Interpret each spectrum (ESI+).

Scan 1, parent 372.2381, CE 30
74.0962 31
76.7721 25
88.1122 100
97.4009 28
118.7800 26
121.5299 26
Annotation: Tentative composition C19H34NO6+. This ion alone may not settle the call. Confidence 0.76. The spectrum may be mixed. Eluted at 1672 s.
Assigned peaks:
  88.1122 C5H14N+
  74.0962 C4H12N+

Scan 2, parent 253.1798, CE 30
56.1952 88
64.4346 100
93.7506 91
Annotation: Tentative composition C15H25O3+. This scan alone may not settle the call. Some main peaks are unassigned, so the spectrum may be mixed. The spectrum may be mixed. Eluted at 1674 s.

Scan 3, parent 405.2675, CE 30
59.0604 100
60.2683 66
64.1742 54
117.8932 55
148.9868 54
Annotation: Tentative composition C20H38NO7+. The selected precursor is its M+1 isotope peak. The spectrum may be mixed. Eluted at 1671 s.

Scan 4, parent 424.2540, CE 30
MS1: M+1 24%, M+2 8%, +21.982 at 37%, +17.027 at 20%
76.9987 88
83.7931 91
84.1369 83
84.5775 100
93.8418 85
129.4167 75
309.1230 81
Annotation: Tentative composition C19H38NO9+. This ion alone may not settle the call. Some main peaks are unassigned, so the spectrum may be mixed. Eluted at 1672 s.

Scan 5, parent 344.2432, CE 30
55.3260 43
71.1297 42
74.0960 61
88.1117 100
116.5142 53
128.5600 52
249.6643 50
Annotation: Tentative composition C18H34NO5+. Some main peaks are unassigned, so the spectrum may be mixed. The spectrum may be mixed. Eluted at 1672 s.

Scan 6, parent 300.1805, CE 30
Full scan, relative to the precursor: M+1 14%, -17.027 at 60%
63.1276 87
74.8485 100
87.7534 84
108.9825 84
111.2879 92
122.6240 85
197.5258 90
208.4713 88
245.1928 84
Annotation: Tentative composition C15H26NO5+. This scan alone may not settle the call. Some main peaks are unassigned, so the spectrum may be mixed. Eluted at 1673 s.

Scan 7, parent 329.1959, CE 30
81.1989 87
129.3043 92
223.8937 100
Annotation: Tentative composition C17H29O6+. This ion alone may not settle the call. Some main peaks are unassigned, so the spectrum may be mixed. The spectrum may be mixed. Eluted at 1671 s.

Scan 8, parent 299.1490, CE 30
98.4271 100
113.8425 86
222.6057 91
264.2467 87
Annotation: Tentative composition C15H23O6+. This ion alone may not settle the call. Some main peaks are unassigned, so the spectrum may be mixed. The spectrum may be mixed. Eluted at 1671 s.

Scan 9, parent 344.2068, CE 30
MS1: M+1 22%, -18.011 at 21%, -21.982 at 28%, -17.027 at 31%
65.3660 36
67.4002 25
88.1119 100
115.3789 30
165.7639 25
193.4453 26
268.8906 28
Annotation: Tentative composition C17H30NO6+. This scan alone may not settle the call. Some main peaks are unassigned, so the spectrum may be mixed. Eluted at 1673 s.

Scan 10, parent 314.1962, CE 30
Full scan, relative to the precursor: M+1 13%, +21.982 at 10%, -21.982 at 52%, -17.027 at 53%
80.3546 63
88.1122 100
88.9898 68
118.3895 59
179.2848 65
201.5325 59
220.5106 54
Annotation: Tentative composition C16H28NO5+. This ion alone may not settle the call. Some main peaks are unassigned, so the spectrum may be mixed. Eluted at 1672 s.

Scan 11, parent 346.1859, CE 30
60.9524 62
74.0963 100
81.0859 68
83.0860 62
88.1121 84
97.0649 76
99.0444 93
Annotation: Tentative composition C16H28NO7+. This scan alone may not settle the call. Confidence 0.86. The spectrum may be mixed. Eluted at 1674 s.
Assigned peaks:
  99.0444 C5H7O2+
  97.0649 C6H9O+
  88.1121 C5H14N+
  83.0860 C6H11+
  74.0963 C4H12N+

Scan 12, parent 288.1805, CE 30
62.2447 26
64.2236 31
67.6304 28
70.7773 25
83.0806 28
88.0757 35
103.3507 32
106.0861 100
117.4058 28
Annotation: Composition C14H26NO5+; not identified further. Some main peaks are unassigned, so the spectrum may be mixed. The spectrum may be mixed. Eluted at 1673 s.

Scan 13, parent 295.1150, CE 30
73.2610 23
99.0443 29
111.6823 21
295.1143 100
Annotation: Tentative composition C13H20NaO6+. This ion alone may not settle the call. The spectrum may be mixed. Eluted at 1671 s.

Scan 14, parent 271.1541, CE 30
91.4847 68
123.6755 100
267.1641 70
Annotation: Tentative composition C14H23O5+. This ion alone may not settle the call. Some main peaks are unassigned, so the spectrum may be mixed. The spectrum may be mixed. Eluted at 1672 s.

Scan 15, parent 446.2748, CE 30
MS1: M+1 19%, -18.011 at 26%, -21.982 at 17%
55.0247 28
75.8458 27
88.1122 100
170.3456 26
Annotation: Tentative composition C22H40NO8+. This ion alone may not settle the call. Confidence 0.72. Eluted at 1673 s.
Assigned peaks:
  88.1122 C5H14N+

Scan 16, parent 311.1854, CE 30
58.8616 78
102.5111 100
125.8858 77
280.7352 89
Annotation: Tentative composition C17H27O5+. This ion alone may not settle the call. Some main peaks are unassigned, so the spectrum may be mixed. The spectrum may be mixed. Eluted at 1672 s.

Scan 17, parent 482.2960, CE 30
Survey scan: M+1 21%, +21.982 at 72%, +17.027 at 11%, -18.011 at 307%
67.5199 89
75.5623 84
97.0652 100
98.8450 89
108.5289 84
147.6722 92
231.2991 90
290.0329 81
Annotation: Tentative composition C22H44NO10+. This ion alone may not settle the call. Some main peaks are unassigned, so the spectrum may be mixed. Eluted at 1672 s.

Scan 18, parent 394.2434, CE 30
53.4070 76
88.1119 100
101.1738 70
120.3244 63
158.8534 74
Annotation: Tentative composition C18H36NO8+. This ion alone may not settle the call. Some main peaks are unassigned, so the spectrum may be mixed. The spectrum may be mixed. Eluted at 1670 s.

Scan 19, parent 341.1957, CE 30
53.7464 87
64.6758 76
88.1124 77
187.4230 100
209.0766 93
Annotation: Tentative composition C18H29O6+. This ion alone may not settle the call. Some main peaks are unassigned, so the spectrum may be mixed. The spectrum may be mixed. Eluted at 1672 s.

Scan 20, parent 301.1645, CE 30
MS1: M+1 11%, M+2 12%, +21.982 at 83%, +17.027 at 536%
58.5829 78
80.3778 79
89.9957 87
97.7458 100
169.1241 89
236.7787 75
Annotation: Tentative composition C15H25O6+. This ion alone may not settle the call. Some main peaks are unassigned, so the spectrum may be mixed. Eluted at 1673 s.

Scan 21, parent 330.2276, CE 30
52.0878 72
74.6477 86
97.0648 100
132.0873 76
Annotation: Composition C17H32NO5+; not identified further. This scan alone may not settle the call. The spectrum may be mixed. Eluted at 1673 s.

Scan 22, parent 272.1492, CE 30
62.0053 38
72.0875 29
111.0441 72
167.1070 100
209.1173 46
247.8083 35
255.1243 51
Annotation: Tentative composition C13H22NO5+. Confidence 0.83. The spectrum may be mixed. Eluted at 1672 s.
Assigned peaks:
  209.1173 C12H17O3+
  167.1070 C10H15O2+
  111.0441 C6H7O2+

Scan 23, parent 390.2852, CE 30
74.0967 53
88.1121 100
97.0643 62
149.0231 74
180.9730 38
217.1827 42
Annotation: Tentative composition C20H40NO6+. This scan alone may not settle the call. Confidence 0.87. The spectrum may be mixed. Eluted at 1674 s.
Assigned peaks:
  149.0231 C8H5O3+
  97.0643 C6H9O+
  88.1121 C5H14N+
  74.0967 C4H12N+

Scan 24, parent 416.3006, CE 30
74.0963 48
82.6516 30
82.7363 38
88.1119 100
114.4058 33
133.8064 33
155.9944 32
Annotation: Tentative composition C22H42NO6+. This scan alone may not settle the call. Some main peaks are unassigned, so the spectrum may be mixed. The spectrum may be mixed. Eluted at 1670 s.

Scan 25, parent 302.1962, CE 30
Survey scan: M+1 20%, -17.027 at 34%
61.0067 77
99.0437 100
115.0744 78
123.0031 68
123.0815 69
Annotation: Tentative composition C15H28NO5+. Confidence 0.72. Eluted at 1672 s.
Assigned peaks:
  115.0744 C6H11O2+
  99.0437 C5H7O2+

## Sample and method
Organism: Caenorhabditis elegans
MS platform: Thermo Orbitrap ID-X Tribrid
Sample metadata: genotype: wild type; medium: NGM plates with OP50, 51 mM NaCl; time: day 1 adult; material: whole worms (day 1 adults); method: positive mode lipidomics, C18; chromatography: Reversed phase; Thermo Accucore Vanquish C18+ UHPLC (100 x 2.1mm, 1.5um)
Data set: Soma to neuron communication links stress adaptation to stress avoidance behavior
